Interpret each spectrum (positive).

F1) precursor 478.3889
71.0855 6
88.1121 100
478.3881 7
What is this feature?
Tentative composition C29H52NO4+. Retention 28.0 min. Collision energy 21.
Peak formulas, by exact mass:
71.0855 C5H11+
88.1121 C5H14N+
478.3881 C29H52NO4+ precursor

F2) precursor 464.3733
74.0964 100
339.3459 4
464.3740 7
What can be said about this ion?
Tentative composition C28H50NO4+. Retention 28.0 min. Collision energy 21.
Peak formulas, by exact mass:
74.0964 C4H12N+
464.3740 C28H50NO4+ precursor

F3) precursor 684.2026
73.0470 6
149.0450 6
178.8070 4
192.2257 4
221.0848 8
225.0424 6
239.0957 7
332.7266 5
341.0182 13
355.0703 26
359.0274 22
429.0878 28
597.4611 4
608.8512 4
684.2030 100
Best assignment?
Reads as siloxane background ion. Retention 28.0 min. Collision energy 21.

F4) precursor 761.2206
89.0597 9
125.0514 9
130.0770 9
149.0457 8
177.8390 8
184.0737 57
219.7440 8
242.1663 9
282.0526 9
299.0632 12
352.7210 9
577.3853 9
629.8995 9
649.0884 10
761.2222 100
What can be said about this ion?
No formula scored well. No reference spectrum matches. Retention 28.0 min. Collision energy 21.

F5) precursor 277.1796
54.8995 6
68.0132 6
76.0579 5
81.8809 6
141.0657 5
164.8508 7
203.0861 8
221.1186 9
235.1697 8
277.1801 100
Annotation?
Ion formula C17H25O3+; adduct and structure open. This scan alone may not settle the call. Retention 28.0 min. Collision energy 21.

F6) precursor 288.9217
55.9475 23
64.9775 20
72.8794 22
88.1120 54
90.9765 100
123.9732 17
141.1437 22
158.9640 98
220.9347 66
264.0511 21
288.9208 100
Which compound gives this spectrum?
Reads as inorganic or metal-containing ion. Retention 28.0 min. Collision energy 21.

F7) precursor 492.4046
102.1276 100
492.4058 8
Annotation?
[M+H]+ of C30H53NO4; a weak lead is CCCCCCNC(=O)CCC(C)C1CCC2C3C(O)CC4CC(O)CCC4(C)C3CC(O)C12C or something close to it. Retention 28.0 min. Collision energy 21.
Ranked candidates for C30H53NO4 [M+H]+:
CCCCCCNC(=O)CCC(C)C1CCC2C3C(O)CC4CC(O)CCC4(C)C3CC(O)C12C (0.24)
CCCCCCNC(=O)CCC(C)C1CCC2C3C(O)C(O)C4CC(O)CCC4(C)C3CCC12C (in silico) (0.04)
not listed (0.72)
Peak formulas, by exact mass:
102.1276 C6H16N+
492.4058 C30H54NO4+ precursor

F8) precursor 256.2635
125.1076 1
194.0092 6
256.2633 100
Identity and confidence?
Ion formula C16H34NO+; adduct and structure open. This scan alone may not settle the call. Retention 28.0 min. Collision energy 21.

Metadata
Organism or sample type: Homo sapiens; human cytomegalovirus
Instrument: Thermo Orbitrap Exploris 240
Preparation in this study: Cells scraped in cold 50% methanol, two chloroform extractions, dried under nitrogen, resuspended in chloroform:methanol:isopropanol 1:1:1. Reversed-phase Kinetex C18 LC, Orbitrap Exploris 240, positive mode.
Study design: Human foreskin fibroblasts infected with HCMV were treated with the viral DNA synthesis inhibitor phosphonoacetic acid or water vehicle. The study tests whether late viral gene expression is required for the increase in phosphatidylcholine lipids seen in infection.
Sample metadata: dose: 100 ug/mL; material: cultured primary fibroblast cells; method: positive mode, reversed phase C18; strain: primary human foreskin fibroblasts (HFF); time: 72 hours post infection; treatment: HCMV infection with phosphonoacetic acid
Project: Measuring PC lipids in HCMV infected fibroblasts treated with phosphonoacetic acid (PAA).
